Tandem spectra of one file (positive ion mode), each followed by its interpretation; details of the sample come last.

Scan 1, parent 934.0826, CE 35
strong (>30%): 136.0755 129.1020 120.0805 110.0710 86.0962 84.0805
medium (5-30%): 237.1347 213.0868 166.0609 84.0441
Small ions: 136.0755 C8H10NO+, 129.1020 C6H13N2O+, 120.0805 C8H10N+, 110.0710 C5H8N3+, 86.0962 C5H12N+, 84.0805 C5H10N+, 84.0441 C4H6NO+. No confident formula. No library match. The spectrum may be mixed. RT 7.5 min.

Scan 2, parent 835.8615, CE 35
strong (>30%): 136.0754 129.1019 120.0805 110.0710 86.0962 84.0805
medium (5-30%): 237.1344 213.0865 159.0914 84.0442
Small ions: 159.0914 C10H11N2+, 136.0754 C8H10NO+, 129.1019 C6H13N2O+, 120.0805 C8H10N+, 110.0710 C5H8N3+, 86.0962 C5H12N+, 84.0805 C5H10N+, 84.0442 C4H6NO+. No confident formula. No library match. The spectrum may be mixed. RT 7.5 min.

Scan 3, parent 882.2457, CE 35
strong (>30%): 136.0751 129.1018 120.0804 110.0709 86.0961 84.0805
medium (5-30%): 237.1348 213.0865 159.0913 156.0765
Reads as multiply charged ion. This ion alone may not settle the call. The spectrum may be mixed. RT 7.5 min.

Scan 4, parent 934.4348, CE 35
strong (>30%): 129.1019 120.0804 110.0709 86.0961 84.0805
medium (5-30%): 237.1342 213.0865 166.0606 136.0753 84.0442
Small ions: 136.0753 C8H10NO+, 129.1019 C6H13N2O+, 120.0804 C8H10N+, 110.0709 C5H8N3+, 86.0961 C5H12N+, 84.0805 C5H10N+, 84.0442 C4H6NO+. No confident formula. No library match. The spectrum may be mixed. RT 7.5 min.

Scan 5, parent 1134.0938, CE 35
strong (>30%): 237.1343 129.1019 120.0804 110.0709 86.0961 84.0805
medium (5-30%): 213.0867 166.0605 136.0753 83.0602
Small ions: 136.0753 C8H10NO+, 129.1019 C6H13N2O+, 120.0804 C8H10N+, 110.0709 C5H8N3+, 86.0961 C5H12N+, 84.0805 C5H10N+, 83.0602 C4H7N2+. No confident formula. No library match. The spectrum may be mixed. RT 7.5 min.

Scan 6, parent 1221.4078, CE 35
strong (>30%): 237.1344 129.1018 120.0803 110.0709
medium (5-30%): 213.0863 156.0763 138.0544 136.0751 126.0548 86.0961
Small ions: 156.0763 C6H10N3O2+, 138.0544 C7H8NO2+, 136.0751 C8H10NO+, 129.1018 C6H13N2O+, 126.0548 C6H8NO2+, 120.0803 C8H10N+, 110.0709 C5H8N3+, 86.0961 C5H12N+. No confident formula. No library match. RT 7.5 min.

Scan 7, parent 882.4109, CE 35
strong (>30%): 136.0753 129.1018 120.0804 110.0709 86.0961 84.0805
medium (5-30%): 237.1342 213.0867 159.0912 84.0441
Small ions: 159.0912 C10H11N2+, 136.0753 C8H10NO+, 129.1018 C6H13N2O+, 120.0804 C8H10N+, 110.0709 C5H8N3+, 86.0961 C5H12N+, 84.0805 C5H10N+, 84.0441 C4H6NO+. No confident formula. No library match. The spectrum may be mixed. RT 7.5 min.

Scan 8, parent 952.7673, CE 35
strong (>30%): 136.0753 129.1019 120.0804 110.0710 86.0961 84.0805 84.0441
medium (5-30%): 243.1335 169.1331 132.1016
Small ions: 169.1331 C9H17N2O+, 136.0753 C8H10NO+, 132.1016 C6H14NO2+, 129.1019 C6H13N2O+, 120.0804 C8H10N+, 110.0710 C5H8N3+, 86.0961 C5H12N+, 84.0805 C5H10N+, 84.0441 C4H6NO+. No confident formula. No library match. The spectrum may be mixed. RT 7.6 min.

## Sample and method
Source: Homo sapiens
Mass spectrometer: Thermo Orbitrap Fusion Lumos Tribrid
Time: day 28 after CAR T infusion
Method: reversed-phase positive
Treatment: CD19 CAR T cell therapy
Material: bone marrow serum
Clinical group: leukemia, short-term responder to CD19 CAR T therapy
Sample: outcome: Short term responders
Study: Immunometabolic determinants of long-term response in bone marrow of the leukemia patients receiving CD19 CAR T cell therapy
